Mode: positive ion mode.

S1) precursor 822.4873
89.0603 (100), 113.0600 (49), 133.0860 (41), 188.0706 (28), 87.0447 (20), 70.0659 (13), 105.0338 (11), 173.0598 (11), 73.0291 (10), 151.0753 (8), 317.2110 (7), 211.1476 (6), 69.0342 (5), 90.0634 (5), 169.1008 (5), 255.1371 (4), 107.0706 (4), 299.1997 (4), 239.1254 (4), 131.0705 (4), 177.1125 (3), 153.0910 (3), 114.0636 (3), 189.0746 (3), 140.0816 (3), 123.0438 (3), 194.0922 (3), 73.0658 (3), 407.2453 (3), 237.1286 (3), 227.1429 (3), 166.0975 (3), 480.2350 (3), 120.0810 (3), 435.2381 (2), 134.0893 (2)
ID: By mass alone: 113.0600 C6H9O2+, 89.0603 C4H9O2+, 87.0447 C4H7O2+, 73.0291 C3H5O2+, 70.0659 C4H8N+, 69.0342 C4H5O+. Possible markers: 89.0603 (polyethylene glycol unit). No formula scored well. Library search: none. Retention 13.1 min.

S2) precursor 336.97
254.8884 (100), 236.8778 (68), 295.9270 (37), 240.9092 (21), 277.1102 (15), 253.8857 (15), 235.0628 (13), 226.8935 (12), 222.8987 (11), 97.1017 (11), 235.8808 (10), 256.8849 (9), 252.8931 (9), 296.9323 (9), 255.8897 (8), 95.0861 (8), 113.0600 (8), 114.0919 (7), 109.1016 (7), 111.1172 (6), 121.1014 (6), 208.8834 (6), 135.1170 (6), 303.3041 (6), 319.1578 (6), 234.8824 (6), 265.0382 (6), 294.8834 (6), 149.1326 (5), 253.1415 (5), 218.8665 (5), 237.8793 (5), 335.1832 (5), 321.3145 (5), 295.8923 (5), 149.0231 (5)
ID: Likely inorganic or metal-containing ion. (p = 0.80). Retention 13.1 min.

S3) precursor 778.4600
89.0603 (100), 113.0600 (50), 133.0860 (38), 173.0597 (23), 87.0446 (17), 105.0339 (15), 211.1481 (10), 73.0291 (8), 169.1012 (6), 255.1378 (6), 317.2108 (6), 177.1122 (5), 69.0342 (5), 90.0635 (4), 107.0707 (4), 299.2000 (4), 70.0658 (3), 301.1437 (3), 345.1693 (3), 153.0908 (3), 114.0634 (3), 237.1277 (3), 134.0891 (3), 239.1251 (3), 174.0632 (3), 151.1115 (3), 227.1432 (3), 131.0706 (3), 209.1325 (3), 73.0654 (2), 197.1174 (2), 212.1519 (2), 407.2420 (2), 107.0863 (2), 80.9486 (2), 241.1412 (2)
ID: By mass alone: 169.1012 C13H13+, 113.0600 C6H9O2+, 89.0603 C4H9O2+, 87.0446 C4H7O2+, 73.0291 C3H5O2+. Possible markers: 89.0603 (polyethylene glycol unit). No formula scored well. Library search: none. Retention 13.1 min.

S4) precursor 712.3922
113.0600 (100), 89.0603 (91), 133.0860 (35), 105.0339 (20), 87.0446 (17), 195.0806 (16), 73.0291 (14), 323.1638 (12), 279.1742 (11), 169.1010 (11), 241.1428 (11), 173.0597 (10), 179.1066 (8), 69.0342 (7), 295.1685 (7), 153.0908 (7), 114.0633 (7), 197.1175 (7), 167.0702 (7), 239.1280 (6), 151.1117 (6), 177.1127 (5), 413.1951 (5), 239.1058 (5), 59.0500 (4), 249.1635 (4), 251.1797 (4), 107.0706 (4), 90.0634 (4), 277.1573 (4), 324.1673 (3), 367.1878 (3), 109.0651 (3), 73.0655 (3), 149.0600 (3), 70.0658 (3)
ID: By mass alone: 113.0600 C6H9O2+, 89.0603 C4H9O2+, 87.0446 C4H7O2+, 73.0291 C3H5O2+, 69.0342 C4H5O+. Possible markers: 89.0603 (polyethylene glycol unit). No formula scored well. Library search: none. Retention 13.1 min.

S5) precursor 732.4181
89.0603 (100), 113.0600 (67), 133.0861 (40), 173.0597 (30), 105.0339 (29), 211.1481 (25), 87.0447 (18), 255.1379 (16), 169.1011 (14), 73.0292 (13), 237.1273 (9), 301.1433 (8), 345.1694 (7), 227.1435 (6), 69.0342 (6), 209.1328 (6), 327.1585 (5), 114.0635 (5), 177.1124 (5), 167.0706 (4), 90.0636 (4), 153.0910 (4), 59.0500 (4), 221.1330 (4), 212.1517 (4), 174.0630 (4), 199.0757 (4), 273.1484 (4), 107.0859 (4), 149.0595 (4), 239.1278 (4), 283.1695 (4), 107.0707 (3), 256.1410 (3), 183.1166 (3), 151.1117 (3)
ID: By mass alone: 113.0600 C6H9O2+, 89.0603 C4H9O2+, 87.0447 C4H7O2+, 73.0292 C3H5O2+, 69.0342 C4H5O+. Possible markers: 89.0603 (polyethylene glycol unit). No formula scored well. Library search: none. Retention 13.1 min.

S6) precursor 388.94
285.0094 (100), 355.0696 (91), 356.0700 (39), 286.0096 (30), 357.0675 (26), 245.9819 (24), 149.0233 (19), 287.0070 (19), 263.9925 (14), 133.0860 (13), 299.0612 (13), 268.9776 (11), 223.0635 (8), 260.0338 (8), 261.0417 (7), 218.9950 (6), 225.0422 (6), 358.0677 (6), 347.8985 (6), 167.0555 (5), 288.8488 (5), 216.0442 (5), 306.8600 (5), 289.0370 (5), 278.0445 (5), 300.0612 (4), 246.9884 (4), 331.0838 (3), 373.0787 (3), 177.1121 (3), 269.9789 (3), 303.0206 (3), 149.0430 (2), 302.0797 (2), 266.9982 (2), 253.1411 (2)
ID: Likely siloxane background ion. (p = 0.95). Retention 13.1 min.

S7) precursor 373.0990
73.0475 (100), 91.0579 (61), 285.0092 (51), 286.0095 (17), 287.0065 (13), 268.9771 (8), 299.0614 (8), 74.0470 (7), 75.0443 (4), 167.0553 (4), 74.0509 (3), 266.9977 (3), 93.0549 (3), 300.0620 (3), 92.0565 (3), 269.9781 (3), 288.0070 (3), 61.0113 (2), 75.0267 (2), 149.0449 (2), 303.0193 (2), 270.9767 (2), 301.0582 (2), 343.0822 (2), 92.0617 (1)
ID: Likely siloxane background ion. (p = 0.95). Retention 13.2 min.

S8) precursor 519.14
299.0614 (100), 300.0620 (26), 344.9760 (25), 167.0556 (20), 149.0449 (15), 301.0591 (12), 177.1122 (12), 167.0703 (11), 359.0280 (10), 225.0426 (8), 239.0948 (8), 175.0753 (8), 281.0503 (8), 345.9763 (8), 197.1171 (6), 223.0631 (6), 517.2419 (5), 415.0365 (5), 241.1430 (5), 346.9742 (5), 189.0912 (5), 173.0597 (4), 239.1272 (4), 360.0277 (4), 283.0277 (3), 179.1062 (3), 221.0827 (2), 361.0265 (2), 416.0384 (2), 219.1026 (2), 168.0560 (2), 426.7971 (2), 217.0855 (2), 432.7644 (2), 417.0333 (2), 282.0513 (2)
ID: Likely siloxane background ion. (p = 0.95). Retention 13.1 min.

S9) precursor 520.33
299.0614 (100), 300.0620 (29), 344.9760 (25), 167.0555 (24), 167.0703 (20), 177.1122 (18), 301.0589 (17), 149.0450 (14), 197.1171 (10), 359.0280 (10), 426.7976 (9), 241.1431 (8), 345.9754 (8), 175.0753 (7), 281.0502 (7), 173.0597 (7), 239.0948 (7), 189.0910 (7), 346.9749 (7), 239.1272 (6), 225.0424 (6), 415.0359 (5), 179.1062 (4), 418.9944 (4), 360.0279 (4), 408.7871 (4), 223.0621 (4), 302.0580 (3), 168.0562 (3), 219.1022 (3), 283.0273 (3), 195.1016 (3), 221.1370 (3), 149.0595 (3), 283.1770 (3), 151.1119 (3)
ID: Likely siloxane background ion. (p = 0.95). Retention 13.1 min.

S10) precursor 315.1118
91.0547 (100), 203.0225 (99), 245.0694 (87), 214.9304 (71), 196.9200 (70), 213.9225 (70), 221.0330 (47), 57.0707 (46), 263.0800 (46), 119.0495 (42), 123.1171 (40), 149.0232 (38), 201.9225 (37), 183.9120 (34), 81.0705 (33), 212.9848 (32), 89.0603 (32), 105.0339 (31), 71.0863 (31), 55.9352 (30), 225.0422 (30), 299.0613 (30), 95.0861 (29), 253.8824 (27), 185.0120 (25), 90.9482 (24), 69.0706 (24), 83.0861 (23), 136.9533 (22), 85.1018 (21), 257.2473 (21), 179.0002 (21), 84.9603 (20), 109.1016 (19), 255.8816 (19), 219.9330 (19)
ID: By mass alone: 123.1171 C9H15+, 109.1016 C8H13+, 95.0861 C7H11+, 91.0547 C7H7+, 89.0603 C4H9O2+, 85.1018 C6H13+, 83.0861 C6H11+, 81.0705 C6H9+, 71.0863 C5H11+, 69.0706 C5H9+, 57.0707 C4H9+. Possible markers: 91.0547 (benzyl or tropylium), 89.0603 (polyethylene glycol unit). No formula scored well. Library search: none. Retention 13.1 min.

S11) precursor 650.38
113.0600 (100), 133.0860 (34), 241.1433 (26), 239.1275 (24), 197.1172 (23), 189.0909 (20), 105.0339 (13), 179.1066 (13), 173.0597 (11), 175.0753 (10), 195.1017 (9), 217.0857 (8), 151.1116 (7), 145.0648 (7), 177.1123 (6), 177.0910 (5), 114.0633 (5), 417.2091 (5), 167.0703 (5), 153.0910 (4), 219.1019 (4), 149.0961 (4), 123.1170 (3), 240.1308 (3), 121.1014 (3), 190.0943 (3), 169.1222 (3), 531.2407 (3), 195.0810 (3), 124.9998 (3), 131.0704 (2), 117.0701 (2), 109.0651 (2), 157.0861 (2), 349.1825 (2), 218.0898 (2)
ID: By mass alone: 113.0600 C6H9O2+. No formula scored well. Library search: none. Retention 13.1 min.

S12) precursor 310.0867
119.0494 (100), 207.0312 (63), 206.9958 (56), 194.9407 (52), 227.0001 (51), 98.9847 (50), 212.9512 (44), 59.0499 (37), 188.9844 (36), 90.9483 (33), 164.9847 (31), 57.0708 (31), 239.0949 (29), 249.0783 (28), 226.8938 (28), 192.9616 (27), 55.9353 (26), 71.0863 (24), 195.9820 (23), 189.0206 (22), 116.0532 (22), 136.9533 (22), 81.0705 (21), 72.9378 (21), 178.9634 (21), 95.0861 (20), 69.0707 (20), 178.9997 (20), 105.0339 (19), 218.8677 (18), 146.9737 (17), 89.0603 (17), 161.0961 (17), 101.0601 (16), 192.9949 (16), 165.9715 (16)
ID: Probably not a sample metabolite as such: iron adduct ion, FeC11H25NO3Cl+. (p = 0.75). Retention 13.1 min.

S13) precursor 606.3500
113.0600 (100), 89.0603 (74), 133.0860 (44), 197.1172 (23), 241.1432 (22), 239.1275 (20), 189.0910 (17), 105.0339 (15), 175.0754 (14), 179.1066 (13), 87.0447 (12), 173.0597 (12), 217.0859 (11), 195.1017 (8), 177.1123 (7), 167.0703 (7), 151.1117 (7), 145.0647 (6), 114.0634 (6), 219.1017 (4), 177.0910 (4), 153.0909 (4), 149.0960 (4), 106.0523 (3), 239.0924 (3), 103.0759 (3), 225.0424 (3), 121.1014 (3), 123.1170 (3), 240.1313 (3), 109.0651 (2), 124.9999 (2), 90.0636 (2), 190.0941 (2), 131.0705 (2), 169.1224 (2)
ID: By mass alone: 113.0600 C6H9O2+, 89.0603 C4H9O2+, 87.0447 C4H7O2+. Possible markers: 89.0603 (polyethylene glycol unit). No formula scored well. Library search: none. Retention 13.1 min.

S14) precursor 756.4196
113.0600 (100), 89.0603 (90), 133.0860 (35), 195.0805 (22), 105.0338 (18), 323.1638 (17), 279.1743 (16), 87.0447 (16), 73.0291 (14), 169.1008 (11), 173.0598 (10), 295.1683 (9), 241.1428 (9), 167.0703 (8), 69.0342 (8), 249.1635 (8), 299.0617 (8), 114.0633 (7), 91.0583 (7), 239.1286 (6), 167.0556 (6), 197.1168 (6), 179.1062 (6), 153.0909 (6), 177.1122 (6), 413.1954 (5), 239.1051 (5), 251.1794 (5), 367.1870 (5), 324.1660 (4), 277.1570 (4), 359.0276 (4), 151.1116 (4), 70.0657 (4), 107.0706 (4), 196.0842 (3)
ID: By mass alone: 113.0600 C6H9O2+, 89.0603 C4H9O2+, 87.0447 C4H7O2+, 73.0291 C3H5O2+, 69.0342 C4H5O+. Possible markers: 89.0603 (polyethylene glycol unit). No formula scored well. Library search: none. Retention 13.1 min.

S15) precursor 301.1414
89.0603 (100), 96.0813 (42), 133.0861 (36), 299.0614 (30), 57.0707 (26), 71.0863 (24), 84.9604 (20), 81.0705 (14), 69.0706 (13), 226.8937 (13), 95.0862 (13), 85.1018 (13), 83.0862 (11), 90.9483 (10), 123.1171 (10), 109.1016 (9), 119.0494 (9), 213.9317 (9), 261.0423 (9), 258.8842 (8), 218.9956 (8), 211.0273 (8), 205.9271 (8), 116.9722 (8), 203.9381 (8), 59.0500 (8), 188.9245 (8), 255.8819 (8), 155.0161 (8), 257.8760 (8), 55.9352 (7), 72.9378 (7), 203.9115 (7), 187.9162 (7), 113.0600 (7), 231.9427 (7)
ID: By mass alone: 133.0861 C6H13O3+, 123.1171 C9H15+, 113.0600 C6H9O2+, 109.1016 C8H13+, 96.0813 C6H10N+, 95.0862 C7H11+, 89.0603 C4H9O2+, 85.1018 C6H13+, 83.0862 C6H11+, 81.0705 C6H9+, 71.0863 C5H11+, 69.0706 C5H9+, 59.0500 C3H7O+. Possible markers: 133.0861 (polyethylene glycol unit), 89.0603 (polyethylene glycol unit). No formula scored well. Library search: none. Retention 13.1 min.

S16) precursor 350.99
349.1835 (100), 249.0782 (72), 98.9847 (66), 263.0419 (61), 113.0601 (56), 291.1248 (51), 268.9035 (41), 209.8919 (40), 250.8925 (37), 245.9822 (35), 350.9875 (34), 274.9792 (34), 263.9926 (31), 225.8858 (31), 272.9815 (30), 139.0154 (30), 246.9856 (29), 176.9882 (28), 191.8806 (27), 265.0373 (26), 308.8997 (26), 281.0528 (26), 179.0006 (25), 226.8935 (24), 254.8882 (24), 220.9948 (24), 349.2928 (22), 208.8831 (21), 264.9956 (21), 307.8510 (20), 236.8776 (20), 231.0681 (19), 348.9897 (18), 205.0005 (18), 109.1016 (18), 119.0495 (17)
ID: By mass alone: 113.0601 C6H9O2+, 109.1016 C8H13+. No formula scored well. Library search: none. Retention 13.1 min.

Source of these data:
Organism: Theonella swinhoei
Mass spectrometer: Q Exactive
Preparation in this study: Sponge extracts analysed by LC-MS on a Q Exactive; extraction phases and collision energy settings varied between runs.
Study: Theonella swinhoei (white chemotype)
Repository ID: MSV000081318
